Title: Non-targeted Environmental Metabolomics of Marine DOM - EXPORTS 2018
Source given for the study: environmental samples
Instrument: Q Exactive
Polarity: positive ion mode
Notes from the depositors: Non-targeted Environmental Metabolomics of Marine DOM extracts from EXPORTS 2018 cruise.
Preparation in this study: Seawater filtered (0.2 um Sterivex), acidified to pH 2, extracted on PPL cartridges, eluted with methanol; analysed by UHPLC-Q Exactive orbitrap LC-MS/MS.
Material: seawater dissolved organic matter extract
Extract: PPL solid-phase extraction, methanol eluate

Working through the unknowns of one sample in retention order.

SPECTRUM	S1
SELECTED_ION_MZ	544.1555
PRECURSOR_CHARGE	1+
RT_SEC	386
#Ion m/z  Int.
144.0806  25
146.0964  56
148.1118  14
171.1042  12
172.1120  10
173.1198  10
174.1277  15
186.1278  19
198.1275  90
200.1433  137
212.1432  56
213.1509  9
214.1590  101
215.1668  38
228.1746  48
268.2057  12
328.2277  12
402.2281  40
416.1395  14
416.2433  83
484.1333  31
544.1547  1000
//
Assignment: Precursor loses C2H4O2 to 484.1333. By mass alone: 174.1277 C12H16N+, 172.1120 C12H14N+, 148.1118 C10H14N+, 146.0964 C10H12N+, 144.0806 C10H10N+.

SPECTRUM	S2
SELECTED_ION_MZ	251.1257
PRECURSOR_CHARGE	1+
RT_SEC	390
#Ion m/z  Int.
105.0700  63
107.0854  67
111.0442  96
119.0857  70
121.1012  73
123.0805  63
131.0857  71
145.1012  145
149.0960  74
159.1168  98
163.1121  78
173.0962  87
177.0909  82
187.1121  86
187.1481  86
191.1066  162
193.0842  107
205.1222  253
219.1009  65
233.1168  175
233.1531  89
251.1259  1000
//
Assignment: Ion C12H20NaO4+, likely [M+Na]+ of C12H20O4; structure open.
Assigned peaks: 105.0700 C8H9+ (loss of C4H11NaO4) | 107.0854 C8H11+ (loss of C4H9NaO4) | 111.0442 C6H7O2+ (loss of C6H13NaO2) | 119.0857 C9H11+ (loss of C3H9NaO4) | 121.1012 C9H13+ (loss of C3H7NaO4) | 131.0857 C10H11+ (loss of C2H9NaO4) | 145.1012 C11H13+ (loss of CH7NaO4) | 149.0960 C10H13O+ (loss of C2H7NaO3) | 159.1168 C12H15+ (loss of H5NaO4) | 163.1121 C11H15O+ (loss of CH5NaO3) | 173.0962 C12H13O+ (loss of H7NaO3) | 177.0909 C11H13O2+ (loss of CH7NaO2) | 191.1066 C12H15O2+ (loss of H5NaO2) | 193.0842 C9H14NaO3+ (loss of C3H6O) | 251.1259 precursor

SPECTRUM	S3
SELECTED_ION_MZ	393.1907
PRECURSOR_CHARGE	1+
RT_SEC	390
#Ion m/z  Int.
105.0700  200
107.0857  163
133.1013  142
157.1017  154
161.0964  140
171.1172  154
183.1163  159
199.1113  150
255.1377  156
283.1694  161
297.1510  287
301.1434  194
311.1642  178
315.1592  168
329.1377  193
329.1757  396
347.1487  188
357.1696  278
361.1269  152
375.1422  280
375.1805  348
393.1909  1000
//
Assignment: Ion C21H29O7+, likely [M+H]+ of C21H28O7; structure open.
Assigned peaks: 105.0700 C8H9+ | 107.0857 C8H11+ | 133.1013 C10H13+ | 157.1017 C12H13+ | 161.0964 C11H13O+ | 171.1172 C13H15+ | 183.1163 C14H15+ | 199.1113 C14H15O+ (loss of C7H14O6) | 255.1377 C17H19O2+ (loss of C4H10O5) | 283.1694 C19H23O2+ (loss of C2H6O5) | 301.1434 C18H21O4+ (loss of C3H8O3) | 311.1642 C20H23O3+ (loss of CH6O4) | 315.1592 C19H23O4+ (loss of C2H6O3) | 329.1377 C19H21O5+ (loss of C2H8O2) | 329.1757 C20H25O4+ (loss of CH2O2 + H2O) | 347.1487 C19H23O6+ (loss of C2H6O) | 357.1696 C21H25O5+ (loss of 2 H2O) | 375.1805 C21H27O6+ (loss of H2O) | 393.1909 precursor

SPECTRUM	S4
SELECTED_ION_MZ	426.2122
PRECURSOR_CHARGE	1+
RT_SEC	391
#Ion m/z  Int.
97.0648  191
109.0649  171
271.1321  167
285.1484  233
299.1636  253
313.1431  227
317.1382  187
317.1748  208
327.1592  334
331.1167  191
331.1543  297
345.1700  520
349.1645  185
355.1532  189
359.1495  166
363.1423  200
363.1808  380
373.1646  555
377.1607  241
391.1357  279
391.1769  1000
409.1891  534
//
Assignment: Ion C21H32NO8+, likely [M+NH4]+ of C21H28O8; structure open.
Assigned peaks: 97.0648 C6H9O+ | 109.0649 C7H9O+ | 285.1484 C18H21O3+ (loss of C3H11NO5) | 299.1636 C19H23O3+ (loss of C2H9NO5) | 313.1431 C19H21O4+ (loss of C2H11NO4) | 317.1382 C18H21O5+ (loss of C3H11NO3) | 317.1748 C19H25O4+ (loss of C2H7NO4) | 327.1592 C20H23O4+ (loss of CH9NO4) | 331.1167 C18H19O6+ (loss of C3H13NO2) | 331.1543 C19H23O5+ (loss of C2H9NO3) | 345.1700 C20H25O5+ (loss of CH7NO3) | 349.1645 C19H25O6+ (loss of C2H7NO2) | 355.1532 C21H23O5+ (loss of H9NO3) | 359.1495 C20H23O6+ (loss of CH9NO2) | 363.1808 C20H27O6+ (loss of CH5NO2) | 373.1646 C21H25O6+ (loss of 2 H2O + NH3) | 377.1607 C20H25O7+ (loss of CH7NO)

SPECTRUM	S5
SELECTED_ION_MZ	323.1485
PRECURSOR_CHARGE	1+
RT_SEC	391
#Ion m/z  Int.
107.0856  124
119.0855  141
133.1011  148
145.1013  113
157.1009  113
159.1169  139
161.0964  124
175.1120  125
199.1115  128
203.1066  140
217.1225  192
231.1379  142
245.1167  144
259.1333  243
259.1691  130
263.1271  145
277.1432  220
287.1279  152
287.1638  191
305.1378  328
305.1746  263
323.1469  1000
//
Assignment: Precursor loses H2O to 305.1378, 2 H2O to 287.1279, CH2O2 to 277.1432, CH2O2 + H2O to 259.1333. By mass alone: 159.1169 C12H15+, 157.1009 C12H13+, 145.1013 C11H13+, 133.1011 C10H13+, 119.0855 C9H11+, 107.0856 C8H11+.

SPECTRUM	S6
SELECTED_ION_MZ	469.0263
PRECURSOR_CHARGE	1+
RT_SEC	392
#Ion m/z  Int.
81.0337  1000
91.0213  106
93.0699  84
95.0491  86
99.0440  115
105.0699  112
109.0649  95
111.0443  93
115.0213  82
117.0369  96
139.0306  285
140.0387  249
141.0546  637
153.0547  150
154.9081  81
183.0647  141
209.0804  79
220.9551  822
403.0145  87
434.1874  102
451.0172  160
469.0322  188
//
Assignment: By mass alone: 153.0547 C8H9O3+, 141.0546 C7H9O3+, 111.0443 C6H7O2+, 109.0649 C7H9O+, 105.0699 C8H9+, 99.0440 C5H7O2+, 95.0491 C6H7O+, 93.0699 C7H9+, 81.0337 C5H5O+.

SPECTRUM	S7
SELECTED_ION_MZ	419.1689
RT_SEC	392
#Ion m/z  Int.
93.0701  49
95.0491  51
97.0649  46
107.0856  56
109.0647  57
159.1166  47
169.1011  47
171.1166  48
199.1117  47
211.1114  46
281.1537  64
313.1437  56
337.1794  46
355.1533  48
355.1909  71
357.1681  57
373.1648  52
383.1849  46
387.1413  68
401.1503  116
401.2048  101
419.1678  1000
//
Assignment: Ion formula probably C22H27O8+. A better scan would help confirm this.
Assigned peaks: 93.0701 C7H9+ | 95.0491 C6H7O+ | 97.0649 C6H9O+ | 107.0856 C8H11+ | 109.0647 C7H9O+ | 159.1166 C12H15+ | 169.1011 C13H13+ | 171.1166 C13H15+ | 199.1117 C14H15O+ | 211.1114 C15H15O+ | 281.1537 C19H21O2+ (loss of C3H6O6) | 313.1437 C19H21O4+ (loss of C3H6O4) | 355.1533 C21H23O5+ (loss of CH2O2 + H2O) | 373.1648 C21H25O6+ (loss of CH2O2) | 419.1678 precursor

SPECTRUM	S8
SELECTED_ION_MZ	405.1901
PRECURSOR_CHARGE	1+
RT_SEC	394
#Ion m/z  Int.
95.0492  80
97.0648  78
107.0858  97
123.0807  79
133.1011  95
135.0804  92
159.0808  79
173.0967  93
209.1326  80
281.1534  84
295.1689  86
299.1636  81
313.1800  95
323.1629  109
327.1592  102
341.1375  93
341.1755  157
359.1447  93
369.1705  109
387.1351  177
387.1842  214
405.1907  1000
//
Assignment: Ion C22H29O7+, likely [M+H]+ of C22H28O7; structure open. A better scan would help confirm this.
Assigned peaks: 95.0492 C6H7O+ | 97.0648 C6H9O+ | 107.0858 C8H11+ | 133.1011 C10H13+ | 135.0804 C9H11O+ | 159.0808 C11H11O+ | 173.0967 C12H13O+ | 209.1326 C16H17+ (loss of C6H12O7) | 281.1534 C19H21O2+ (loss of C3H8O5) | 295.1689 C20H23O2+ (loss of C2H6O5) | 299.1636 C19H23O3+ (loss of C3H6O4) | 313.1800 C20H25O3+ (loss of C2H4O4) | 327.1592 C20H23O4+ (loss of C2H6O3) | 341.1375 C20H21O5+ (loss of C2H8O2) | 341.1755 C21H25O4+ (loss of CH2O2 + H2O) | 369.1705 C22H25O5+ (loss of 2 H2O) | 405.1907 precursor

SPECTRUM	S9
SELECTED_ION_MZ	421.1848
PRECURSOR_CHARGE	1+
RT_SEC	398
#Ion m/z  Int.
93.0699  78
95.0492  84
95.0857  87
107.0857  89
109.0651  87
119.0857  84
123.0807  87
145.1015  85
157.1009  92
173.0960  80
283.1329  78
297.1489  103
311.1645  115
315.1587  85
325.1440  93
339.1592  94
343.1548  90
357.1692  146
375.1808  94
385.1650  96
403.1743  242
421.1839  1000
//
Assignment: Ion C22H29O8+, likely [M+H]+ of C22H28O8; structure open.
Assigned peaks: 93.0699 C7H9+ | 95.0492 C6H7O+ | 95.0857 C7H11+ | 107.0857 C8H11+ | 109.0651 C7H9O+ | 119.0857 C9H11+ | 145.1015 C11H13+ | 157.1009 C12H13+ | 173.0960 C12H13O+ | 283.1329 C18H19O3+ (loss of C4H10O5) | 297.1489 C19H21O3+ (loss of C3H8O5) | 311.1645 C20H23O3+ (loss of C2H6O5) | 315.1587 C19H23O4+ (loss of C3H6O4) | 325.1440 C20H21O4+ (loss of C2H8O4) | 339.1592 C21H23O4+ (loss of CH6O4) | 343.1548 C20H23O5+ (loss of C2H6O3) | 357.1692 C21H25O5+ (loss of CH2O2 + H2O) | 375.1808 C21H27O6+ (loss of CH2O2) | 385.1650 C22H25O6+ (loss of 2 H2O) | 403.1743 C22H27O7+ (loss of H2O) | 421.1839 precursor

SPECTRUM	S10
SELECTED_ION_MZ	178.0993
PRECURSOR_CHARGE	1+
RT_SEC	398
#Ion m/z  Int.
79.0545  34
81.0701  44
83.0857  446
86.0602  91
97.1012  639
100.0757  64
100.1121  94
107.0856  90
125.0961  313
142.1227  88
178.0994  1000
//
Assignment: Tentatively 8-chlorooctanamide, NC(=O)CCCCCCCCl (C8H16ClNO, [M+H]+).
Chance of each structure for C8H16ClNO [M+H]+: 8-chlorooctanamide, NC(=O)CCCCCCCCl 0.64 | other 0.36
Assigned peaks: 79.0545 C6H7+ (loss of C2H10ClNO) | 81.0701 C6H9+ (loss of C2H8ClNO) | 83.0857 C6H11+ (loss of C2H6ClNO) | 86.0602 C4H8NO+ (loss of C4H9Cl) | 97.1012 C7H13+ (loss of CH4ClNO) | 100.0757 C5H10NO+ (loss of C3H7Cl) | 100.1121 C6H14N+ (loss of C2H3ClO) | 142.1227 C8H16NO+ (loss of HCl) | 178.0994 precursor

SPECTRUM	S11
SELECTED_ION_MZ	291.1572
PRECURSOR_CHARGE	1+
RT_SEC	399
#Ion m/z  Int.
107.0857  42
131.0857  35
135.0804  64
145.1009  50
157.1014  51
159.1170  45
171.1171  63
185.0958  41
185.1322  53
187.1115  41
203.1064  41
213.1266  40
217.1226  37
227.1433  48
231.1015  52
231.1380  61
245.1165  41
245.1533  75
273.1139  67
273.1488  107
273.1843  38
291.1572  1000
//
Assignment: Composition C15H24NaO4+; not identified further. This ion alone may not settle the call.
Assigned peaks: 107.0857 C8H11+ (loss of C7H13NaO4) | 131.0857 C10H11+ (loss of C5H13NaO4) | 135.0804 C9H11O+ (loss of C6H13NaO3) | 145.1009 C11H13+ (loss of C4H11NaO4) | 157.1014 C12H13+ (loss of C3H11NaO4) | 159.1170 C12H15+ (loss of C3H9NaO4) | 171.1171 C13H15+ (loss of C2H9NaO4) | 185.0958 C13H13O+ (loss of C2H11NaO3) | 185.1322 C14H17+ (loss of CH7NaO4) | 187.1115 C13H15O+ (loss of C2H9NaO3) | 203.1064 C13H15O2+ (loss of C2H9NaO2) | 213.1266 C15H17O+ (loss of H7NaO3) | 217.1226 C14H17O2+ (loss of CH7NaO2) | 231.1380 C15H19O2+ (loss of H5NaO2) | 291.1572 precursor

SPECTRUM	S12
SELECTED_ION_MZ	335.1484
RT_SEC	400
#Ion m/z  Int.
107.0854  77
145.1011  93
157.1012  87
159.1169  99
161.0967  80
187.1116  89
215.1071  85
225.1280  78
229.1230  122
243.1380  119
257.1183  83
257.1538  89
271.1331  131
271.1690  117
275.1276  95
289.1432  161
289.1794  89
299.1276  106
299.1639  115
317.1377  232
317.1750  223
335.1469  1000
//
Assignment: Precursor loses H2O to 317.1377, 2 H2O to 299.1276, CH2O2 to 289.1432, CH2O2 + H2O to 271.1331. By mass alone: 159.1169 C12H15+, 157.1012 C12H13+, 145.1011 C11H13+, 107.0854 C8H11+.

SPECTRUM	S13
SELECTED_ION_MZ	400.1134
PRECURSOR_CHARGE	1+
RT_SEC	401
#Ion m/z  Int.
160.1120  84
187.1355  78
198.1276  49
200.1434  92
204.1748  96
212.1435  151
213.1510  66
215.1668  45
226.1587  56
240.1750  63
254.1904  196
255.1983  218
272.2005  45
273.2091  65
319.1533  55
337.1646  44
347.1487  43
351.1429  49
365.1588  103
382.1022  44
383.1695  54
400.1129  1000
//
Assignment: Precursor loses H2O to 382.1022. By mass alone: 160.1120 C11H14N+.

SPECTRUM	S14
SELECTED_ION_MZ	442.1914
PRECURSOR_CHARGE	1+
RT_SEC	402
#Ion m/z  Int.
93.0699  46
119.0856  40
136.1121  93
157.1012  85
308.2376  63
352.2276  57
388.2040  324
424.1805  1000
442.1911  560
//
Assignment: Precursor loses H2O to 424.1805. By mass alone: 157.1012 C12H13+, 136.1121 C9H14N+. Candidate ion formulas, none certain: C23H34Cl2NO3+ 0.09.

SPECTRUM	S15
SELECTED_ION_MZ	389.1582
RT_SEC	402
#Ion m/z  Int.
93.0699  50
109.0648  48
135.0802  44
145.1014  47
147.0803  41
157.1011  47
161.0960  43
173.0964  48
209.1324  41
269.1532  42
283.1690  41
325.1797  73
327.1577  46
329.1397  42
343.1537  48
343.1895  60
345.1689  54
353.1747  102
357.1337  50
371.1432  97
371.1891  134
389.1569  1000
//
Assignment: Ion formula probably C19H26NaO7+.
Assigned peaks: 93.0699 C7H9+ | 109.0648 C7H9O+ | 135.0802 C9H11O+ | 145.1014 C11H13+ | 147.0803 C10H11O+ | 157.1011 C12H13+ | 161.0960 C11H13O+ | 173.0964 C12H13O+ | 209.1324 C16H17+ (loss of C3H9NaO7) | 269.1532 C18H21O2+ (loss of CH5NaO5) | 327.1577 C18H24NaO4+ (loss of CH2O3) | 389.1569 precursor
